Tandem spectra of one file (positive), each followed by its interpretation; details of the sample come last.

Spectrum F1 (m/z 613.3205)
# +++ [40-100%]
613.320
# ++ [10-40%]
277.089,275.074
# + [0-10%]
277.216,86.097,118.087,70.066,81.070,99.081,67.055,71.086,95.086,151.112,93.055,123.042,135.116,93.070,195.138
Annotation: Low-mass fragments fit 135.116 C10H15+, 118.087 C5H12NO2+, 95.086 C7H11+, 93.070 C7H9+, 93.055 C3H9O3+, 86.097 C5H12N+, 81.070 C6H9+, 71.086 C5H11+, 70.066 C4H8N+, 67.055 C5H7+. No formula scored well. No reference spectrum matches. It comes off at 2.9 min.

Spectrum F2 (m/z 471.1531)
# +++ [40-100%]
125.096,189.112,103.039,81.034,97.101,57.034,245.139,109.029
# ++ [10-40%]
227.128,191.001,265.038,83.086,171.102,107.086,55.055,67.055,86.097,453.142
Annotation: Neutral losses: H2O to 453.142. Low-mass fragments fit 107.086 C8H11+, 103.039 C4H7O3+, 97.101 C7H13+, 86.097 C5H12N+, 83.086 C6H11+, 67.055 C5H7+, 57.034 C3H5O+, 55.055 C4H7+. No formula scored well. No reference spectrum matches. It comes off at 3.0 min.

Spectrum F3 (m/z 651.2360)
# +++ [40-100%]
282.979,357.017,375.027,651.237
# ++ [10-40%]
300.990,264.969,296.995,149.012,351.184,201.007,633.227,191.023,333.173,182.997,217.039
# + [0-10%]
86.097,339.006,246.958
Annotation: Neutral losses: H2O to 633.227. Low-mass fragments fit 86.097 C5H12N+. No formula scored well. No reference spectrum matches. It comes off at 3.0 min.

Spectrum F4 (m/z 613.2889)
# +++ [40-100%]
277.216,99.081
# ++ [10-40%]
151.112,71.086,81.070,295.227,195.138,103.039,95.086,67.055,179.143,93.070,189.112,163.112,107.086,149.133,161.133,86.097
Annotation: Low-mass fragments fit 161.133 C12H17+, 149.133 C11H17+, 107.086 C8H11+, 103.039 C4H7O3+, 95.086 C7H11+, 93.070 C7H9+, 86.097 C5H12N+, 81.070 C6H9+, 71.086 C5H11+, 67.055 C5H7+. No formula scored well. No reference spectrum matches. It comes off at 3.0 min.

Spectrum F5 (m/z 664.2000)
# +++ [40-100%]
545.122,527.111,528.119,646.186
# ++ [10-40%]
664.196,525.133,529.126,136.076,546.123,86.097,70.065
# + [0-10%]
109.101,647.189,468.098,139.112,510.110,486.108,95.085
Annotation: Low-mass fragments fit 109.101 C8H13+, 95.085 C7H11+, 86.097 C5H12N+, 70.065 C4H8N+. Candidate ion formulas, none certain: C41H30NO8+, score 0.13. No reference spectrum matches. It comes off at 3.0 min.

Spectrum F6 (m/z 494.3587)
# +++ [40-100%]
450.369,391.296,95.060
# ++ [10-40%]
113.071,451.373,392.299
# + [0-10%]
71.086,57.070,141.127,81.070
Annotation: Neutral losses: CO2 to 450.369. Low-mass fragments fit 113.071 C5H9N2O+, 95.060 C5H7N2+, 81.070 C6H9+, 71.086 C5H11+, 57.070 C4H9+. Candidate ion formulas, none certain: C27H48N3O5+, score 0.15. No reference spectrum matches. It comes off at 3.0 min.

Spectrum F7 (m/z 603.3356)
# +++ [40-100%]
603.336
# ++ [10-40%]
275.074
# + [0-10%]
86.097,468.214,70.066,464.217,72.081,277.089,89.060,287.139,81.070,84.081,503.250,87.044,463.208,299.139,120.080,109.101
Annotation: Low-mass fragments fit 120.080 C8H10N+, 109.101 C8H13+, 89.060 C4H9O2+, 87.044 C4H7O2+, 86.097 C5H12N+, 84.081 C5H10N+, 81.070 C6H9+, 72.081 C4H10N+, 70.066 C4H8N+. No formula scored well. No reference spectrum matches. It comes off at 3.1 min.

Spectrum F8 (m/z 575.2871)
# +++ [40-100%]
257.129 [C15H17N2O2+],543.261 [C31H35N4O5+ (CH4O lost)],255.113 [C15H15N2O2+]
# ++ [10-40%]
211.123 [C14H15N2+],299.139 [C17H19N2O3+]
# + [0-10%]
237.102 [C15H13N2O+],544.264,258.133,213.103 [C13H13N2O+]
Annotation: Tentative composition C32H39N4O6+. It comes off at 3.1 min.

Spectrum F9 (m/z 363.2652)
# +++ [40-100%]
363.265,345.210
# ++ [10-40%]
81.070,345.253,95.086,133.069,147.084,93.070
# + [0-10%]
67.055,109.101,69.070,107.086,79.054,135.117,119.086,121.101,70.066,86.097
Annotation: Low-mass fragments fit 135.117 C10H15+, 121.101 C9H13+, 119.086 C9H11+, 109.101 C8H13+, 107.086 C8H11+, 95.086 C7H11+, 93.070 C7H9+, 86.097 C5H12N+, 81.070 C6H9+, 79.054 C6H7+, 70.066 C4H8N+, 69.070 C5H9+, 67.055 C5H7+. No formula scored well. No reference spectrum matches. It comes off at 3.2 min.

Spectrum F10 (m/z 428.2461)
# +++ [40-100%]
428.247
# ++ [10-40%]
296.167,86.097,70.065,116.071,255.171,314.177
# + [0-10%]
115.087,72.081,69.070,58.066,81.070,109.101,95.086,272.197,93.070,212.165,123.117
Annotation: Low-mass fragments fit 123.117 C9H15+, 116.071 C5H10NO2+, 115.087 C5H11N2O+, 109.101 C8H13+, 95.086 C7H11+, 93.070 C7H9+, 86.097 C5H12N+, 81.070 C6H9+, 72.081 C4H10N+, 70.065 C4H8N+, 69.070 C5H9+, 58.066 C3H8N+. No formula scored well. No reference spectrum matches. It comes off at 3.2 min.

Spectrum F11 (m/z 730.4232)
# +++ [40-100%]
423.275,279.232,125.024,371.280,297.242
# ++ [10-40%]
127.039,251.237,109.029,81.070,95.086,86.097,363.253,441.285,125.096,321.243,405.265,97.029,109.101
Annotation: Low-mass fragments fit 109.101 C8H13+, 95.086 C7H11+, 86.097 C5H12N+, 81.070 C6H9+. No formula scored well. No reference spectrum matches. It comes off at 3.2 min.

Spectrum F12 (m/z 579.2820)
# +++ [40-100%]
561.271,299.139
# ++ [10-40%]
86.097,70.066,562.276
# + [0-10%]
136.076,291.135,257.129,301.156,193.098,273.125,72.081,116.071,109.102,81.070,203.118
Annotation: Neutral losses: H2O to 561.271. Low-mass fragments fit 116.071 C5H10NO2+, 109.102 C8H13+, 86.097 C5H12N+, 81.070 C6H9+, 72.081 C4H10N+, 70.066 C4H8N+. Candidate ion formulas, none certain: C31H39N4O7+, score 0.15. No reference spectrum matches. It comes off at 3.2 min.

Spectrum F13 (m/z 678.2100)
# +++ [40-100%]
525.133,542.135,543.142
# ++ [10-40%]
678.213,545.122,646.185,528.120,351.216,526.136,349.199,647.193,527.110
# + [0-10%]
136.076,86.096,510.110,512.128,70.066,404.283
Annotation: Neutral losses: CH4O to 646.185. Low-mass fragments fit 86.096 C5H12N+. Candidate ion formulas, none certain: C24H40NO21+, score 0.39. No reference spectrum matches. It comes off at 3.2 min.

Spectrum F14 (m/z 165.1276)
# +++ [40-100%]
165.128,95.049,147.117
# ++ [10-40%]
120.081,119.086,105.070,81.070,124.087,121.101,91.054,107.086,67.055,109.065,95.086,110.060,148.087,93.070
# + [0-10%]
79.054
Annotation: Neutral losses: H2O to 147.117, C2H6O to 119.086, C4H8 to 109.065. Low-mass fragments fit 147.117 C11H15+, 121.101 C9H13+, 120.081 C8H10N+, 119.086 C9H11+, 107.086 C8H11+, 105.070 C8H9+, 95.086 C7H11+, 93.070 C7H9+, 91.054 C7H7+, 81.070 C6H9+, 79.054 C6H7+, 67.055 C5H7+. No formula scored well. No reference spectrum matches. It comes off at 3.2 min.

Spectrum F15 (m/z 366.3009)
# +++ [40-100%]
366.301 [C22H40NO3+ precursor],70.066 [C4H8N+]
# + [0-10%]
210.149 [C12H20NO2+ (C10H20O lost)],212.165 [C12H22NO2+ (C10H18O lost)]
Annotation: A weak lead: FA 20:2 amide of glycine, C22H39NO3, [M+H]+. It comes off at 3.3 min.

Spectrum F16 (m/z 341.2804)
# +++ [40-100%]
341.281 [C19H37N2O3+ precursor]
# ++ [10-40%]
116.071 [C5H10NO2+],185.129 [C9H17N2O2+ (C10H20O lost)],141.128 [C9H17O+],183.138 [C11H19O2+ (C8H18N2O lost)]
# + [0-10%]
86.097 [C5H12N+],70.065 [C4H8N+],81.070 [C6H9+],57.070 [C4H9+],71.086 [C5H11+],158.118 [C8H16NO2+ (C11H21NO lost)],95.086 [C7H11+],121.101 [C9H13+],251.237 [C17H31O+ (C2H6N2O2 lost)],279.232 [C18H31O2+ (CH6N2O lost)],93.070 [C7H9+],169.159 [C11H21O+ (C8H16N2O2 lost)],140.107 [C8H14NO+]
Annotation: C19H37N2O3+; most likely C19H36N2O3 as [M+H]+. No structure assigned. It comes off at 3.3 min.

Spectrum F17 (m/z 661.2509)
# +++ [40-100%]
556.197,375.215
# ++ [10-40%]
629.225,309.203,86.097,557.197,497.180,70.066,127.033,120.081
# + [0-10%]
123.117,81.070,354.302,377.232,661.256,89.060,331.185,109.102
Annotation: Neutral losses: CH4O to 629.225. Low-mass fragments fit 123.117 C9H15+, 120.081 C8H10N+, 109.102 C8H13+, 89.060 C4H9O2+, 86.097 C5H12N+, 81.070 C6H9+, 70.066 C4H8N+. No formula scored well. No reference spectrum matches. It comes off at 3.4 min.

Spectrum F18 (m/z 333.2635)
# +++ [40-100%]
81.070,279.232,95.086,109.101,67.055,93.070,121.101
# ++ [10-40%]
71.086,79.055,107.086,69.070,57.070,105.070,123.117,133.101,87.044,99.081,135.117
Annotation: Neutral losses: 3 H2O to 279.232. Low-mass fragments fit 135.117 C10H15+, 133.101 C10H13+, 123.117 C9H15+, 121.101 C9H13+, 109.101 C8H13+, 107.086 C8H11+, 105.070 C8H9+, 95.086 C7H11+, 93.070 C7H9+, 87.044 C4H7O2+, 81.070 C6H9+, 79.055 C6H7+, 71.086 C5H11+, 69.070 C5H9+, 67.055 C5H7+, 57.070 C4H9+. No formula scored well. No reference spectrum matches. It comes off at 3.4 min.

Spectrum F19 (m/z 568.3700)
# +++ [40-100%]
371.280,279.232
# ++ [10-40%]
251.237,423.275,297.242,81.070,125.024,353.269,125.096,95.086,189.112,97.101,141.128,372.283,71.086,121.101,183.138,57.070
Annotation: Low-mass fragments fit 121.101 C9H13+, 97.101 C7H13+, 95.086 C7H11+, 81.070 C6H9+, 71.086 C5H11+, 57.070 C4H9+. Candidate ion formulas, none certain: C27H54NO11+, score 0.47. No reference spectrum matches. It comes off at 3.5 min.

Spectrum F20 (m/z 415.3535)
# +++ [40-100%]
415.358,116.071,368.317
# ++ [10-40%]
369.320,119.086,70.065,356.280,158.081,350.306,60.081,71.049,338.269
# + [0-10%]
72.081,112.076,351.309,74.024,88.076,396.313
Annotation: Neutral losses: C3H9N to 356.280. Low-mass fragments fit 119.086 C9H11+, 116.071 C5H10NO2+, 88.076 C4H10NO+, 74.024 C2H4NO2+, 72.081 C4H10N+, 70.065 C4H8N+, 60.081 C3H10N+. No formula scored well. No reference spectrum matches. It comes off at 3.6 min.

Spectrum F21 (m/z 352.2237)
# +++ [40-100%]
193.134 [C11H17N2O+ (C7H13NO3 lost)],352.223 [C18H30N3O4+ precursor],221.129 [C12H17N2O2+ (C6H13NO2 lost)],235.144 [C13H19N2O2+ (C5H11NO2 lost)],207.150 [C12H19N2O+ (C6H11NO3 lost)],139.087 [C7H11N2O+]
# ++ [10-40%]
86.097 [C5H12N+],72.081 [C4H10N+],69.070 [C5H9+]
# + [0-10%]
236.148,208.153,81.070 [C6H9+],194.137,118.086 [C5H12NO2+],132.102 [C6H14NO2+],222.132,95.086 [C7H11+],55.055 [C4H7+]
Annotation: Tentative composition C18H30N3O4+. It comes off at 3.6 min.

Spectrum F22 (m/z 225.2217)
# +++ [40-100%]
182.107,57.070 [C4H9+ (C11H20O lost)],95.086 [C7H11+ (C8H18O lost)],173.101
# ++ [10-40%]
81.070 [C6H9+ (C9H20O lost)],85.101 [C6H13+ (C9H16O lost)],69.070 [C5H9+ (C10H20O lost)],109.101 [C8H13+ (C7H16O lost)],113.096 [C7H13O+ (C8H16 lost)],127.112 [C8H15O+ (C7H14 lost)],67.055 [C5H7+ (C10H22O lost)],191.112,83.086 [C6H11+ (C9H18O lost)],164.096,123.117 [C9H15+ (C6H14O lost)],55.055 [C4H7+ (C11H22O lost)],56.965,225.221 [C15H29O+ precursor]
Annotation: C15H29O+; most likely C15H28O as [M+H]+. No structure assigned. It comes off at 3.6 min.

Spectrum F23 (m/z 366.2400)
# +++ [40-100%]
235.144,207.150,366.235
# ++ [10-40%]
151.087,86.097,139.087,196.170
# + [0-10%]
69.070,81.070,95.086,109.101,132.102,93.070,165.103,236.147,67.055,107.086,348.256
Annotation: Low-mass fragments fit 109.101 C8H13+, 107.086 C8H11+, 95.086 C7H11+, 93.070 C7H9+, 86.097 C5H12N+, 81.070 C6H9+, 69.070 C5H9+, 67.055 C5H7+. No formula scored well. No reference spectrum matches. It comes off at 3.8 min.

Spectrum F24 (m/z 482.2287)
# +++ [40-100%]
301.154 [C17H21N2O3+ (C9H11NO3 lost)],289.155 [C16H21N2O3+ (C10H11NO3 lost)],194.081 [C10H12NO3+]
# ++ [10-40%]
152.071 [C8H10NO2+],229.135 [C14H17N2O+]
# + [0-10%]
109.101 [C8H13+],302.158,116.071 [C5H10NO2+],482.225 [C26H32N3O6+ precursor],72.081 [C4H10N+],70.066 [C4H8N+],86.097 [C5H12N+],290.158,95.086 [C7H11+]
Annotation: C26H32N3O6+; most likely C26H31N3O6 as [M+H]+. No structure assigned. It comes off at 3.8 min.

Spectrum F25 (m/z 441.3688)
# +++ [40-100%]
441.369 [C25H49N2O4+ precursor],116.071 [C5H10NO2+]
# ++ [10-40%]
382.296 [C22H40NO4+ (C3H9N lost)],70.066 [C4H8N+],158.081 [C7H12NO3+],60.081 [C3H10N+],71.050 [C4H7O+]
# + [0-10%]
364.285 [C22H38NO3+ (C3H11NO lost)],112.076 [C6H10NO+],95.086 [C7H11+],109.101 [C8H13+],88.076 [C4H10NO+],74.024 [C2H4NO2+],81.070 [C6H9+],114.055 [C5H8NO2+],69.070 [C5H9+],383.300,67.055 [C5H7+]
Annotation: Tentative composition C25H49N2O4+. It comes off at 3.8 min.

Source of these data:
Source given for the study: environmental samples
Acquired on: Q Exactive
Preparation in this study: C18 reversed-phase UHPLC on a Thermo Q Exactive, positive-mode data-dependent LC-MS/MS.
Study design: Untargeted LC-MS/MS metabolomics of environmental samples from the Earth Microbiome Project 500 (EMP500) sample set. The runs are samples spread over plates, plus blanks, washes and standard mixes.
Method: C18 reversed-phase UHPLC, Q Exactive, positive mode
Dataset: EMP 500 Metabolomics
Tags: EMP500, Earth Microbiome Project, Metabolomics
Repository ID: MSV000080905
